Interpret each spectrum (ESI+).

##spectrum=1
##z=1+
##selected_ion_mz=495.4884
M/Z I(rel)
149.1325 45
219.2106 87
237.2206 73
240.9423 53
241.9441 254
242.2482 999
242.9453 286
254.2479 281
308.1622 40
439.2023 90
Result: Formula candidates: C31H63N2O2+ (39% of fragment height). RT 1196 s.

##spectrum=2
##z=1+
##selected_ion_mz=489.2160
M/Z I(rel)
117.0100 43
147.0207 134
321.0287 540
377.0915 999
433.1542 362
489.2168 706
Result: Precursor loses C4H8 to 433.1542. Formula candidates: C23H39O7P2+ (100% of fragment height); C28H35NaO4P+ (100% of fragment height). RT 1234 s.

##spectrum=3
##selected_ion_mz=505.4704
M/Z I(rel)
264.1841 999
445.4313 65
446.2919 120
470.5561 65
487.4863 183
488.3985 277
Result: Tentative composition C30H62N2NaO2+. Another ion of the same compound would help confirm this. RT 1217 s.

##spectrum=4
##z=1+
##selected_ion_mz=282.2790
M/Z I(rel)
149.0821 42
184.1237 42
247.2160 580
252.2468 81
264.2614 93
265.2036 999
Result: Tentative composition C18H36NO+. Some main peaks are unassigned, so the spectrum may be mixed. RT 1189 s.

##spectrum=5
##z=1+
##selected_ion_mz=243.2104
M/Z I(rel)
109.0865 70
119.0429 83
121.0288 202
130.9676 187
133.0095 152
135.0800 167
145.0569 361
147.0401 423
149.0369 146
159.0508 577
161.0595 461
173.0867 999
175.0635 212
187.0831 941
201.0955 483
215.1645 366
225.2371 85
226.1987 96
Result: Composition C18H27+; not identified further. A better scan would help confirm this. Some main peaks are unassigned, so the spectrum may be mixed. RT 1150 s.

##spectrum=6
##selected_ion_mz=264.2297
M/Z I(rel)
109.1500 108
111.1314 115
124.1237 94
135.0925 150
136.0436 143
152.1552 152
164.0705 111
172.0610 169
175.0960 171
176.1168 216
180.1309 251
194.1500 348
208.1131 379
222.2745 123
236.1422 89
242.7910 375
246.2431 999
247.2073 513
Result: Tentative composition C15H31NNaO+. Another ion of the same compound would help confirm this. RT 1204 s.

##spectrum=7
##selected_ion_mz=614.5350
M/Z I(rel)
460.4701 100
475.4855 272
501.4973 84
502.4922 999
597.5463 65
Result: Reads as inorganic or metal-containing ion. A better scan would help confirm this. RT 1221 s.

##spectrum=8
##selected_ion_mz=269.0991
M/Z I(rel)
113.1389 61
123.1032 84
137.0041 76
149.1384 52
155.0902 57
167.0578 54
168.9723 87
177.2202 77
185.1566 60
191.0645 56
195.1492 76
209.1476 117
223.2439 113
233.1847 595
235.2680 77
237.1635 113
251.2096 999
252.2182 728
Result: Tentative composition C17H17OS+. A better scan would help confirm this. RT 1172 s.

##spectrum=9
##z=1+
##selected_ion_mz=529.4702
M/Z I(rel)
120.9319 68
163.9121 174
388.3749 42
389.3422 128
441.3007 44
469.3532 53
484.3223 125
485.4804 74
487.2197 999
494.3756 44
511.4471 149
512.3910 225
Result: Tentative composition C32H62N2NaO2+. Another ion of the same compound would help confirm this. Some main peaks are unassigned, so the spectrum may be mixed. RT 1246 s.

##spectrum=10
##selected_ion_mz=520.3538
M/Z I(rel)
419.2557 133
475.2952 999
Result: [M+NH4]+ of C30H47O4P; best candidate, uncertain: bis(2,4-ditert-butylphenyl) ethyl phosphate, CCOP(=O)(Oc1ccc(C(C)(C)C)cc1C(C)(C)C)Oc1ccc(C(C)(C)C)cc1C(C)(C)C. A better scan would help confirm this. RT 1145 s.
Annotated peaks: m/z 475.2952 C28H44O4P+ (C2H7N lost)
Candidates for C30H47O4P [M+NH4]+, with the chance of each: bis(2,4-ditert-butylphenyl) ethyl phosphate, CCOP(=O)(Oc1ccc(C(C)(C)C)cc1C(C)(C)C)Oc1ccc(C(C)(C)C)cc1C(C)(C)C (58%) | other (42%)

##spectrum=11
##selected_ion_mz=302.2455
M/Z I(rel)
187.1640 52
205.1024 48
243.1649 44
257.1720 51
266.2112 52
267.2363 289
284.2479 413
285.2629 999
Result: Tentative composition C18H33NNaO+. Another ion of the same compound would help confirm this. RT 1208 s.

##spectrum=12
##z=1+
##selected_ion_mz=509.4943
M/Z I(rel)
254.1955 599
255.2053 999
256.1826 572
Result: Tentative composition C32H63N2O2+. The selected precursor is its M+2 isotope peak. RT 1176 s.

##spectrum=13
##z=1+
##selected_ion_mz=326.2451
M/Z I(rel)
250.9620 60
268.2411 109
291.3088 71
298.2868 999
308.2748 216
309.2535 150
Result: Tentative composition C20H33NNaO+. Another ion of the same compound would help confirm this. RT 1228 s.

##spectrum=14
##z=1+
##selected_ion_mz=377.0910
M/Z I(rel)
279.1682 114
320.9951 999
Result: Probably not a sample metabolite as such: calcium adduct ion, CaC17H21O7+. A better scan would help confirm this. RT 1237 s.

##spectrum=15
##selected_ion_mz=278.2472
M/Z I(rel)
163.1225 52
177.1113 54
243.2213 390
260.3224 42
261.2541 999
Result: Composition C18H32NO+; not identified further. A better scan would help confirm this. Some main peaks are unassigned, so the spectrum may be mixed. RT 1196 s.

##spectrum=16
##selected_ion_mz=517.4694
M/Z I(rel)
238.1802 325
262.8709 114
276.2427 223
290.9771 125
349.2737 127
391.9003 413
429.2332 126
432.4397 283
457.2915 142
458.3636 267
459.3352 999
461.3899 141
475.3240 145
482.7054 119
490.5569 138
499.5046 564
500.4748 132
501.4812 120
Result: Tentative composition C31H62N2NaO2+. Another ion of the same compound would help confirm this. RT 1205 s.

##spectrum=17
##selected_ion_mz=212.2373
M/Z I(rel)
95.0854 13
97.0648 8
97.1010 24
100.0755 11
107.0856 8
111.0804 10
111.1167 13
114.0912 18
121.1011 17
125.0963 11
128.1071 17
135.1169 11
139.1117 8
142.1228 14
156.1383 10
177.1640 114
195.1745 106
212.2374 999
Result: Small ions: 111.1167 C8H15+, 97.1010 C7H13+. RT 1178 s.

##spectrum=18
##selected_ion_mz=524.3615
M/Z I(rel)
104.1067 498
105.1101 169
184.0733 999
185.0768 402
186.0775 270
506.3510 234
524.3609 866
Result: Tentative composition C26H53NO7P+. The selected precursor is its M+2 isotope peak. RT 1200 s.

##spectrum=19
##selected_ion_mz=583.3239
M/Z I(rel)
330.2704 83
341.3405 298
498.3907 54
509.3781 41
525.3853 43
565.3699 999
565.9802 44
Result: Tentative composition C32H48NaO8+. Some main peaks are unassigned, so the spectrum may be mixed. RT 1183 s.

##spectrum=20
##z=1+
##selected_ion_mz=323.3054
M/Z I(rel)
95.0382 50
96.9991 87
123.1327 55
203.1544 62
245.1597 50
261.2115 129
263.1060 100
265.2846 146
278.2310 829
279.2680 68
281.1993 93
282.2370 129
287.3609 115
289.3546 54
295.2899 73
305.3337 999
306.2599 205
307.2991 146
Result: Tentative composition C20H39N2O+. A better scan would help confirm this. Some main peaks are unassigned, so the spectrum may be mixed. RT 1158 s.

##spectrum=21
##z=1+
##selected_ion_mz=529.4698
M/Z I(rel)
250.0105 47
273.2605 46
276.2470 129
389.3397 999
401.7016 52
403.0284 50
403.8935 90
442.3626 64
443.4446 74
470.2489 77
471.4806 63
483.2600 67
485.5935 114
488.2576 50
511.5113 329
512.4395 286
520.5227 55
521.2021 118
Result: Tentative composition C32H62N2NaO2+. Another ion of the same compound would help confirm this. RT 1173 s.
Annotated peaks: m/z 389.3397 C24H46NaO2+

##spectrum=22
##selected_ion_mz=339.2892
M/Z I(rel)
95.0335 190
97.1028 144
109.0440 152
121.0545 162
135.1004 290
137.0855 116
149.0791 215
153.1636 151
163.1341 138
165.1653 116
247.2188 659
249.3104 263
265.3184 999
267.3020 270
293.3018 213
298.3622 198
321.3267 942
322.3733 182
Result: Composition C21H39O3+; not identified further. A better scan would help confirm this. RT 1184 s.

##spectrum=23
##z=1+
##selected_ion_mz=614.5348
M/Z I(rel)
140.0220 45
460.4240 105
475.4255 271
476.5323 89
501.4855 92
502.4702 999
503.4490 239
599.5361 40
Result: Reads as inorganic or metal-containing ion. A better scan would help confirm this. RT 1159 s.

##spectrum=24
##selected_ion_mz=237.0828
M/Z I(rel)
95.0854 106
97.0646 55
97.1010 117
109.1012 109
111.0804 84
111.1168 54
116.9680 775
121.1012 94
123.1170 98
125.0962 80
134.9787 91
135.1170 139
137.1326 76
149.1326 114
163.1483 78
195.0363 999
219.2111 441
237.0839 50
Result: Precursor loses C3H6 to 195.0363. Small ions: 111.0804 C7H11O+, 97.0646 C6H9O+. RT 1164 s.

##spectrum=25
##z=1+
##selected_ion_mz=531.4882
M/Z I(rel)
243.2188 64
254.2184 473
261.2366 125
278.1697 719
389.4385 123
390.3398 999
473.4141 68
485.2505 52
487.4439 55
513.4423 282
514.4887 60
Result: Tentative composition C34H63N2O2+. A better scan would help confirm this. Some main peaks are unassigned, so the spectrum may be mixed. RT 1178 s.

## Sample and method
Species: Homo sapiens
Mass spectrometer: LTQ Orbitrap Velos
Sample metadata: time: 18 hours; treatment: MERS-CoV delta16 mutant infection; method: lipidomics, positive mode; material: Calu-3 2B4 cells
Data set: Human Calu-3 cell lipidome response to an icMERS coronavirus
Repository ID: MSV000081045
